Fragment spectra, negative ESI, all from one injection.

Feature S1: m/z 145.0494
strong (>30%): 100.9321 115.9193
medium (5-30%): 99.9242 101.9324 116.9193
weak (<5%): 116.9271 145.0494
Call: Likely inorganic or metal-containing ion. (p = 0.80) The spectrum may be mixed. Elutes at 178 s. Collision energy 21.5.

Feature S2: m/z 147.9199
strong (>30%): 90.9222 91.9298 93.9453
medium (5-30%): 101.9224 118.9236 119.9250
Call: Likely inorganic or metal-containing ion. (p = 0.80). Elutes at 178 s. Collision energy 21.5.

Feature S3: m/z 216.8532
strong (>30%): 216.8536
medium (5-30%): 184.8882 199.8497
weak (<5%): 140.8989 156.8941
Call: Likely inorganic or metal-containing ion. (p = 0.80). Elutes at 178 s. Collision energy 21.5.

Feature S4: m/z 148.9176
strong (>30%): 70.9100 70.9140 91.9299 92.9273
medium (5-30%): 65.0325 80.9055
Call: Likely inorganic or metal-containing ion. (p = 0.80). Elutes at 179 s. Collision energy 21.5.

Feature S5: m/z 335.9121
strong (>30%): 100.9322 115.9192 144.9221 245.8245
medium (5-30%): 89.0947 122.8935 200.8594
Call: Likely inorganic or metal-containing ion. (p = 0.80). Elutes at 179 s. Collision energy 21.5.

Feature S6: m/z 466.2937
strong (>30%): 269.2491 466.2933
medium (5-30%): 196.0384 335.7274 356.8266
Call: Tentatively the lipid LPE 17:0 (C22H46NO7P, [M-H]-). (p = 0.64). Elutes at 179 s. Collision energy 21.5.
Assigned peaks: 466.2933 C22H45NO7P- (precursor); 269.2491 C17H33O2-; 196.0384 C5H11NO5P-

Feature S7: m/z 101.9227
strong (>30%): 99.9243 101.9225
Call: Likely inorganic or metal-containing ion. This scan alone may not settle the call. (p = 0.78) The spectrum may be mixed. Elutes at 180 s. Collision energy 21.5.

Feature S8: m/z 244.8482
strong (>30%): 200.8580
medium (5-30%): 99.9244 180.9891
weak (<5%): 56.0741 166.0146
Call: Likely inorganic or metal-containing ion. This scan alone may not settle the call. (p = 0.78). Elutes at 180 s. Collision energy 21.5.

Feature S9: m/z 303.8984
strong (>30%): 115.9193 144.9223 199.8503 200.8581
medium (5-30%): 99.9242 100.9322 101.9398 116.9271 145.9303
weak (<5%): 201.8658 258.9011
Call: Likely inorganic or metal-containing ion. (p = 0.80). Elutes at 181 s. Collision energy 21.5.

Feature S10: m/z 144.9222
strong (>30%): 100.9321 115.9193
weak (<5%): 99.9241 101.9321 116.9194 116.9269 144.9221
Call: Likely inorganic or metal-containing ion. (p = 0.80). Elutes at 181 s. Collision energy 21.5.

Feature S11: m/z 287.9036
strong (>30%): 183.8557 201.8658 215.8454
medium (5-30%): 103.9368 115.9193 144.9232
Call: Likely inorganic or metal-containing ion. (p = 0.80). Elutes at 181 s. Collision energy 21.5.

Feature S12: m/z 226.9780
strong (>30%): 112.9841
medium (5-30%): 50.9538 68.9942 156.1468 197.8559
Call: Likely inorganic or metal-containing ion. This scan alone may not settle the call. (p = 0.78). Elutes at 182 s. Collision energy 21.5.

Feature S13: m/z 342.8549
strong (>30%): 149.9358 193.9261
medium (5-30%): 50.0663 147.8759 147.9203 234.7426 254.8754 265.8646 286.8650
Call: Likely inorganic or metal-containing ion. This scan alone may not settle the call. (p = 0.78). Elutes at 182 s. Collision energy 21.5.

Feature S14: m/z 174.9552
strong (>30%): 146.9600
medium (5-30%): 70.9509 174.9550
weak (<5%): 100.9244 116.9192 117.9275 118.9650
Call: Likely inorganic or metal-containing ion. (p = 0.80). Elutes at 182 s. Collision energy 21.5.

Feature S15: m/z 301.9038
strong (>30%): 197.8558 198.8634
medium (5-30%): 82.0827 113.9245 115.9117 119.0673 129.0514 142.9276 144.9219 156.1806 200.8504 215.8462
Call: Likely inorganic or metal-containing ion. (p = 0.80). Elutes at 182 s. Collision energy 21.5.

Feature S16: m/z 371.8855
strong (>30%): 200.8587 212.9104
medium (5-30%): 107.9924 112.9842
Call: Likely inorganic or metal-containing ion. (p = 0.80). Elutes at 183 s. Collision energy 21.5.

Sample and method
Organism: Solanum lycopersicum
Mass spectrometer: Thermo Q Exactive Plus Orbitrap
Material: roots
Method: C30 reversed phase, negative mode
Strain: Moneymaker
Extract: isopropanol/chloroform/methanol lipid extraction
Treatment: control (no waterlogging)
Sample: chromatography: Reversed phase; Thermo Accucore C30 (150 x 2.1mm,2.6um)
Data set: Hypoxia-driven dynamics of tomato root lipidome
